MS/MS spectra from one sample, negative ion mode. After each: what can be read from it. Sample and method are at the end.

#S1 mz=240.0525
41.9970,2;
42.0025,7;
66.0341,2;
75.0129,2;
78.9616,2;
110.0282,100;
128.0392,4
Best ion formula, uncertain: C10H10NO6-. A better scan would help confirm this. Some main peaks are unassigned, so the spectrum may be mixed. It comes off at 8.0 min.

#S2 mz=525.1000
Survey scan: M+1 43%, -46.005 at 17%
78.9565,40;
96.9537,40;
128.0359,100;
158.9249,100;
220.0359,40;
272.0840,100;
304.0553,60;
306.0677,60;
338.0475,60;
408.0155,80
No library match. No confident formula. By mass alone: 128.0359 C5H6NO3-. It comes off at 8.1 min.

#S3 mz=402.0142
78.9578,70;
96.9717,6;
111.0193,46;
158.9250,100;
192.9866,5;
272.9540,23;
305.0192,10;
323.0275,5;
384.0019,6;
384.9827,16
C9H14N3O11P2-; most likely C9H15N3O11P2 as [M-H]-. No structure assigned. Likely class: Pyrimidine nucleotides. It comes off at 8.0 min.
Chance of each structure for C9H15N3O11P2 [M-H]-: NP(=O)(O)OP(=O)(O)OCC1OC(n2ccc(=O)[nH]c2=O)C(O)C1O: 0.21; Cytidine 5'-diphosphate, N=c1ccn(C2OC(COP(=O)(O)OP(=O)(O)O)C(O)C2O)c(O)n1: 0.12; none of these: 0.67
Peaks: 384.9827: C9H11N2O11P2- (loss of NH3); 384.0019: C9H12N3O10P2- (loss of H2O); 305.0192: C9H10N2O8P- (loss of H4NO3P); 111.0193: C4H3N2O2-; 78.9578: O3P-

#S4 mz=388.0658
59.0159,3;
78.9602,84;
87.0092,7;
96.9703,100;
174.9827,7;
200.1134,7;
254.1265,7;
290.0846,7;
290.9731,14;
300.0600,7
Tentatively 5-N-Acetyl-9-O-phospho-neuraminic acid, CC(=O)NC1C(O)CC(O)(C(=O)O)OC1C(O)C(O)COP(=O)(O)O (C11H20NO12P, [M-H]-). Likely class: Organooxygen compounds. A better scan would help confirm this. It comes off at 8.1 min.
Chance of each structure for C11H20NO12P [M-H]-: 5-N-Acetyl-9-O-phospho-neuraminic acid, CC(=O)NC1C(O)CC(O)(C(=O)O)OC1C(O)C(O)COP(=O)(O)O: 0.64; CC(=O)NC(C(O)CC(=O)C(=O)O)C(O)C(O)C(O)COP(=O)(O)O: 0.13; none of these: 0.23
Peaks: 96.9703: H2O4P-; 87.0092: C3H3O3-; 78.9602: O3P-

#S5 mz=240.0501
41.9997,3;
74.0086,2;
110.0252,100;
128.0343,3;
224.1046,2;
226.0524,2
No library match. Tentative formulas, best first: C10H10NO6- (score 0.62, explains 76%). The first would be C10H11NO6 as [M-H]-. By mass alone: 110.0252 C5H4NO2-. It comes off at 8.0 min.

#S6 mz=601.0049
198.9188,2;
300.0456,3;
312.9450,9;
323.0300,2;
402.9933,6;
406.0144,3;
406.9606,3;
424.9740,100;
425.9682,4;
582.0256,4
Likely inorganic or metal-containing ion. It comes off at 8.0 min.

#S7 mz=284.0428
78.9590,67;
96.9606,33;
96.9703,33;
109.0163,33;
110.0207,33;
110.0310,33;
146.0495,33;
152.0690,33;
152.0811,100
Best ion formula, uncertain: C11H10NO8-. Another ion of the same compound would help confirm this. Some main peaks are unassigned, so the spectrum may be mixed. It comes off at 8.1 min.

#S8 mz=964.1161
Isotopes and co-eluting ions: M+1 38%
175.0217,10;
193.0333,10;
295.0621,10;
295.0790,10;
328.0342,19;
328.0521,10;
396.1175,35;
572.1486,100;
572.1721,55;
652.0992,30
Best ion formula, uncertain: C27H42N7NaO22P3S-. Another ion of the same compound would help confirm this. It comes off at 8.1 min.

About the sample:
Sample origin: Homo sapiens
Mass spectrometer: ABI Sciex 6600 TripleTOF
Study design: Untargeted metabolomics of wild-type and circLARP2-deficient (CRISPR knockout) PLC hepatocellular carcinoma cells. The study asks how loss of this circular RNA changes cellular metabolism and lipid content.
Preparation in this study: Cells washed with PBS, extracted with cold methanol/acetonitrile (1:1), dried, redissolved in acetonitrile/water; HILIC (BEH Amide) with ammonium acetate/hydroxide and acetonitrile gradient; AB Sciex 6600 TripleTOF, positive and negative modes.
Run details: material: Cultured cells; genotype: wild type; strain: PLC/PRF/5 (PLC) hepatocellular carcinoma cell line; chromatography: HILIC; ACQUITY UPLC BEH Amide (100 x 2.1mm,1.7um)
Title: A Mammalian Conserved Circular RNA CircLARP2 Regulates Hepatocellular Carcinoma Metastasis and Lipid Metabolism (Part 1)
